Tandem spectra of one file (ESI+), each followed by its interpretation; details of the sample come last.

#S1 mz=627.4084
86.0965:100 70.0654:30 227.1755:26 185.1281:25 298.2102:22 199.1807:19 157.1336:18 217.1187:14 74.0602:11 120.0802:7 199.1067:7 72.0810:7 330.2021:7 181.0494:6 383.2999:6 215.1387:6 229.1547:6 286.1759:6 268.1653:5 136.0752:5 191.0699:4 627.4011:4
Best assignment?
Fragments with one fitting formula: 157.1336 C8H17N2O+, 86.0965 C5H12N+, 74.0602 C3H8NO+, 72.0810 C4H10N+, 70.0654 C4H8N+. Formula: undetermined. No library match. tR 223 s.

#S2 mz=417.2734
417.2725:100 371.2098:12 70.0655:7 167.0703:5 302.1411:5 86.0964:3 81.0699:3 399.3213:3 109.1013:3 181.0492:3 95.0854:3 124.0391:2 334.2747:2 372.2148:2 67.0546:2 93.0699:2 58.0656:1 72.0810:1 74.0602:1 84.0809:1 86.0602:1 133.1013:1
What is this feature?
Best ion formula, uncertain: C22H38N2NaO4+. This ion alone may not settle the call. Estimated probability 0.84. tR 224 s.
Assigned peaks: 58.0656 = C3H8N+ | 67.0546 = C5H7+ | 70.0655 = C4H8N+ | 72.0810 = C4H10N+ | 74.0602 = C3H8NO+ | 81.0699 = C6H9+ | 84.0809 = C5H10N+ | 86.0602 = C4H8NO+ | 86.0964 = C5H12N+ | 93.0699 = C7H9+ | 95.0854 = C7H11+ | 109.1013 = C8H13+ | 124.0391 = C6H6NO2+ | 133.1013 = C10H13+ | 167.0703 = C9H11O3+ | 181.0492 = C9H9O4+ | 334.2747 = C21H36NO2+ loss of CH2NNaO2 | 417.2725 = C22H38N2NaO4+ precursor

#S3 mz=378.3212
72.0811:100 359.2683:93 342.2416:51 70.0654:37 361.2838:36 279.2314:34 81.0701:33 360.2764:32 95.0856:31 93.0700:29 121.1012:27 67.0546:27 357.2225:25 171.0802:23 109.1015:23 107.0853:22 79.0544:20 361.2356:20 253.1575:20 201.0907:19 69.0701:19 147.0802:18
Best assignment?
Best ion formula, uncertain: C20H44NO5+. A better scan would help confirm this. Estimated probability 0.75. tR 224 s.
Assigned peaks: 67.0546 = C5H7+ | 69.0701 = C5H9+ | 79.0544 = C6H7+ | 81.0701 = C6H9+ | 93.0700 = C7H9+ | 95.0856 = C7H11+ | 107.0853 = C8H11+ | 109.1015 = C8H13+ | 121.1012 = C9H13+ | 147.0802 = C10H11O+ | 279.2314 = C18H31O2+ loss of C2H13NO3

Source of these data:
Organism: Mus musculus
MS platform: Q Exactive
Preparation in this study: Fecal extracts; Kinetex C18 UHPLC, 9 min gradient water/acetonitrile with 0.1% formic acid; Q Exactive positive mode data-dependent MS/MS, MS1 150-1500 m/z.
Method: C18 UHPLC, Q Exactive, positive mode
Strain: C57BL/6N
Material: feces
Data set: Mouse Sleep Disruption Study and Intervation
